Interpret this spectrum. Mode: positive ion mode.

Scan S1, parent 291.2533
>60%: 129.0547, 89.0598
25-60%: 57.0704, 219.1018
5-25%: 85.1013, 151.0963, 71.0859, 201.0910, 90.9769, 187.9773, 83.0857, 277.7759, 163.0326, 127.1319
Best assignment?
Composition C16H35O4+; not identified further. Likely class: Organooxygen compounds. RT = 5.2 min

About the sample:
Species: Homo sapiens
Acquired on: Q Exactive
Sample: material: human milk
Keywords: Human milk, Breastmilk
